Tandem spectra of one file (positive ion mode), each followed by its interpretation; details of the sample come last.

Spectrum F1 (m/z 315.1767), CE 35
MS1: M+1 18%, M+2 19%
70.0648 41 (C4H8N+)
80.0338 23 (CH6NO3+)
86.0811 22
112.0864 25 (C5H10N3+)
131.0810 27 (C5H11N2O2+)
151.0129 26
168.1038 23
181.0635 24 (C11H7N3+•)
185.1025 35 (C7H13N4O2+)
243.2479 27
315.1766 100 (precursor)
ID: C12H23N6O4+; most likely C12H22N6O4 as [M+H]+. No structure assigned. This scan alone may not settle the call. Confidence 0.83. Elutes at 602 s.
Candidates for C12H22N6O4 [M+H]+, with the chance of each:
N=C(N)NCCCC(NC=O)C(=O)N1CC(O)CC1C(N)=O (in silico) (16%)
none of these (84%)

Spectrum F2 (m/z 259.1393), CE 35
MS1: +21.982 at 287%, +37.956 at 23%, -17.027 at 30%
86.0570 24
86.0597 100 (C4H8NO+)
88.1149 24
143.0807 51 (C6H11N2O2+)
148.9832 25
171.0756 55 (C7H11N2O3+ loss of C3H8N2O)
218.9518 25
ID: Tentative composition C10H19N4O4+. Confidence 0.67. Elutes at 598 s.
Candidates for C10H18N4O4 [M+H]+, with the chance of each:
bis(3-amino-3-iminopropyl) butanedioate, N=C(N)CCOC(=O)CCC(=O)OCCC(=N)N (4%)
CC(=O)NN(CCN(NC(C)=O)C(C)=O)C(C)=O (4%)
CC(=O)NCC(=O)NC(C)C(=O)NC(C)C(N)=O (in silico) (4%)
none of these (88%)

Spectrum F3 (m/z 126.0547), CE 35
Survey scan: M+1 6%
53.0383 8 (C4H5+ loss of C2H3NO2)
54.0337 3 (C3H4N+ loss of C3H4O2)
55.0175 1 (C3H3O+ loss of C3H5NO)
55.0540 2 (C4H7+ loss of C2HNO2)
56.0492 7 (C3H6N+ loss of C3H2O2)
56.9644 10
57.0332 2 (C3H5O+ loss of C3H3NO)
58.0649 1
70.0647 3 (C4H8N+ loss of C2O2)
71.0124 7 (C3H3O2+ loss of C3H5N)
80.0491 6 (C5H6N+ loss of CH2O2)
81.0331 8 (C5H5O+ loss of CH3NO)
84.9593 18
98.0596 2 (C5H8NO+ loss of CO)
102.9696 4
108.0440 5 (C6H6NO+ loss of H2O)
109.0281 2 (C6H5O2+ loss of NH3)
109.0755 4
116.9852 1
120.9803 3
126.0544 100 (precursor)
ID: C6H8NO2+; most likely C6H7NO2 as [M+H]+. No structure assigned. Confidence 0.80. Elutes at 596 s.
Candidates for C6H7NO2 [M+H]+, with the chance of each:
7-methyl-4H-1,4-oxazepin-5-one, CC1=CC(=O)NC=CO1 (9%)
2-methyl-4H-1,4-oxazepin-5-one, CC1=CNC(=O)C=CO1 (6%)
Cc1occc(=O)c1N (in silico) (4%)
2-methyl-1,4-oxazepin-6-ol, CC1=CN=CC(O)=CO1 (3%)
Cc1c(N)occc1=O (in silico) (3%)
none of these (75%)

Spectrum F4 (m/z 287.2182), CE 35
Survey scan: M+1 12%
70.0648 100 (C4H8N+)
72.9249 15
94.0078 15
112.0863 22 (C5H10N3+)
157.1079 19 (C6H13N4O+)
252.7651 17
279.8747 15
287.2185 98 (precursor)
ID: C12H27N6O2+; most likely C12H26N6O2 as [M+H]+. No structure assigned. Class: Carboxylic acids and derivatives. This scan alone may not settle the call. Confidence 0.86. Elutes at 598 s.
Candidates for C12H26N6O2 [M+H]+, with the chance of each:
CC(C)CNC(=O)CNC(=O)C(N)CCCN=C(N)N (in silico) (10%)
none of these (90%)

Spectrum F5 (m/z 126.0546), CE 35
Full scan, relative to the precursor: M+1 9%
53.0383 8 (C4H5+ loss of C2H3NO2)
53.0396 2
54.0335 3 (C3H4N+ loss of C3H4O2)
55.0175 2 (C3H3O+ loss of C3H5NO)
55.0538 2 (C4H7+ loss of C2HNO2)
55.8992 1
56.0491 7 (C3H6N+ loss of C3H2O2)
56.9644 12
57.0332 2 (C3H5O+ loss of C3H3NO)
68.9967 2 (C3HO2+ loss of C3H7N)
70.0648 3 (C4H8N+ loss of C2O2)
70.9990 1
71.0124 8 (C3H3O2+ loss of C3H5N)
80.0490 5 (C5H6N+ loss of CH2O2)
81.0330 7 (C5H5O+ loss of CH3NO)
84.0804 3
84.9593 20
98.0596 2 (C5H8NO+ loss of CO)
102.9697 6
108.0439 6 (C6H6NO+ loss of H2O)
109.0280 3 (C6H5O2+ loss of NH3)
120.9802 2
126.0544 100 (precursor)
ID: C6H8NO2+; most likely C6H7NO2 as [M+H]+. No structure assigned. Confidence 0.80. Elutes at 603 s.
Candidates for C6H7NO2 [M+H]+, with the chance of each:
7-methyl-4H-1,4-oxazepin-5-one, CC1=CC(=O)NC=CO1 (9%)
2-methyl-4H-1,4-oxazepin-5-one, CC1=CNC(=O)C=CO1 (6%)
Cc1occc(=O)c1N (in silico) (4%)
2-methyl-1,4-oxazepin-6-ol, CC1=CN=CC(O)=CO1 (3%)
Cc1c(N)occc1=O (in silico) (3%)
none of these (75%)

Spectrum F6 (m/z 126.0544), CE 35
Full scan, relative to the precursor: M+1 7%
53.0382 8 (C4H5+ loss of C2H3NO2)
54.0335 3 (C3H4N+ loss of C3H4O2)
55.0175 2 (C3H3O+ loss of C3H5NO)
55.0540 2 (C4H7+ loss of C2HNO2)
56.0492 7 (C3H6N+ loss of C3H2O2)
56.9645 12
57.0332 3 (C3H5O+ loss of C3H3NO)
68.9731 1
68.9967 1 (C3HO2+ loss of C3H7N)
70.0647 4 (C4H8N+ loss of C2O2)
71.0124 5 (C3H3O2+ loss of C3H5N)
80.0491 8 (C5H6N+ loss of CH2O2)
81.0331 5 (C5H5O+ loss of CH3NO)
84.0804 8
84.9592 18
97.0646 1
98.0597 2 (C5H8NO+ loss of CO)
102.9698 7
108.0439 7 (C6H6NO+ loss of H2O)
109.0279 3 (C6H5O2+ loss of NH3)
109.0753 2
111.1156 1
120.9803 3
126.0544 100 (precursor)
ID: C6H8NO2+; most likely C6H7NO2 as [M+H]+. No structure assigned. Confidence 0.80. Elutes at 599 s.
Candidates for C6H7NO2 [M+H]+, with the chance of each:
7-methyl-4H-1,4-oxazepin-5-one, CC1=CC(=O)NC=CO1 (9%)
2-methyl-4H-1,4-oxazepin-5-one, CC1=CNC(=O)C=CO1 (6%)
Cc1occc(=O)c1N (in silico) (4%)
2-methyl-1,4-oxazepin-6-ol, CC1=CN=CC(O)=CO1 (3%)
Cc1c(N)occc1=O (in silico) (3%)
none of these (75%)

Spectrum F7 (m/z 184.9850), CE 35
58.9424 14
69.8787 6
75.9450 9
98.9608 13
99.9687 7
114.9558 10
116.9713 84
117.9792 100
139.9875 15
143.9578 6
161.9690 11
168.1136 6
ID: Reads as inorganic or metal-containing ion. Confidence 0.80. Elutes at 598 s.

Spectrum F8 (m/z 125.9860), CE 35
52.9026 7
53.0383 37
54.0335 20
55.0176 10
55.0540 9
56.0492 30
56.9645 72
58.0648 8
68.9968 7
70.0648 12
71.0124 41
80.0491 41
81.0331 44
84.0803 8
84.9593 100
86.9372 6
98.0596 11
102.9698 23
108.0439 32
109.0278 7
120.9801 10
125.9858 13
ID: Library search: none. Formula: undetermined. The spectrum may be mixed. Elutes at 597 s.

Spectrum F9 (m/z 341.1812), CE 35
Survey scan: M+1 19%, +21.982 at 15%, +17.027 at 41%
66.8879 46
70.0648 100 (C4H8N+)
80.1008 40
116.0702 63 (C5H10NO2+)
173.0915 78 (C7H13N2O3+)
336.7591 48
ID: Tentative composition C15H25N4O5+. Confidence 0.57. Elutes at 596 s.

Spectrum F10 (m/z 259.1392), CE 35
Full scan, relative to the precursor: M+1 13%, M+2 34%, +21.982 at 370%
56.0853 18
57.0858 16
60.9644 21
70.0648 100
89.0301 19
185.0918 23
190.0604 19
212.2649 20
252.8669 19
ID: Composition C10H19N4O4+; not identified further. This scan alone may not settle the call. Much of the strong signal is not assigned to this ion. Elutes at 602 s.

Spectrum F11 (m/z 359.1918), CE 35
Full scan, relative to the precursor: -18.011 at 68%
86.0596 62 (C4H8NO+)
86.0958 24 (C5H12N+)
87.0169 17
100.8876 16
173.0917 27 (C7H13N2O3+)
189.0861 100 (C7H13N2O4+)
298.3014 24
ID: C15H27N4O6+; most likely C15H26N4O6 as [M+H]+. No structure assigned. This scan alone may not settle the call. Confidence 0.92. Elutes at 602 s.
Candidates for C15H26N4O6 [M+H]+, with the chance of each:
CC(C)CC(NC(=O)CN)C(=O)N1CC(O)CC1C(=O)NCC(=O)O (in silico) (9%)
CCC(C)C(NC(=O)CN)C(=O)N1CC(O)CC1C(=O)NCC(=O)O (in silico) (4%)
none of these (87%)

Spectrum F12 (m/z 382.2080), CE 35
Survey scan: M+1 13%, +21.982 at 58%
70.0647 43 (C4H8N+)
86.0597 14 (C4H8NO+)
113.0951 6 (C7H13O+)
115.0859 60 (C5H11N2O+)
127.0860 10 (C6H11N2O+)
142.0493 10 (C6H8NO3+)
155.0808 10 (C7H11N2O2+)
171.0759 14 (C7H11N2O3+)
172.1075 17 (C7H14N3O2+)
218.1209 7
250.1788 6 (C15H24NO2+)
285.1547 30 (C12H21N4O4+ loss of C5H7NO)
337.3402 7
372.7150 6
379.3967 6
382.2080 100 (precursor)
ID: C17H28N5O5+; most likely C17H27N5O5 as [M+H]+. No structure assigned. Confidence 0.73. Elutes at 603 s.
Candidates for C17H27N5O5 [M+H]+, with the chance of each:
NC(=O)C1CCCN1C(=O)CNC(=O)C1CC(O)CN1C(=O)C1CCCN1 (in silico) (16%)
none of these (84%)

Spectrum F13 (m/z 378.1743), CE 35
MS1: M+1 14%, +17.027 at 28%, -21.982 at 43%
81.0129 4
107.0827 4
116.8759 4
194.0892 5 (C7H13N3NaO2+)
220.9813 4
281.1097 4 (C11H18N2NaO5+ loss of C4H7N3)
311.8883 4
360.1626 7 (C15H23N5NaO4+ loss of H2O)
378.1744 100 (precursor)
ID: C15H25N5NaO5+; most likely C15H25N5O5 as [M+Na]+. No structure assigned. Class: Polypeptides. This ion alone may not settle the call. Confidence 0.77. Elutes at 602 s.

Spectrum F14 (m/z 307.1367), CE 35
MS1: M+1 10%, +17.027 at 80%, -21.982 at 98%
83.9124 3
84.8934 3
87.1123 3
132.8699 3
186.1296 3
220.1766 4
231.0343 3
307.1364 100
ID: Tentative composition C12H20N4NaO4+. This scan alone may not settle the call. Elutes at 599 s.

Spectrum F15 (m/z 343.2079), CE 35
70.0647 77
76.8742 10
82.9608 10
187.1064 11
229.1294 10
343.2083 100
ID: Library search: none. Formula: undetermined. Elutes at 602 s.

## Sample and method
Organism or sample type: Homo sapiens
Instrument: Obitrap ID-X Tribrid
Decomposition stage: Fresh
Clinical group: deceased body donor
Method: HILIC, positive ESI, metabolomics
Material: tibial bone
Time: 2-10 days (fresh, pre-placement)
Study: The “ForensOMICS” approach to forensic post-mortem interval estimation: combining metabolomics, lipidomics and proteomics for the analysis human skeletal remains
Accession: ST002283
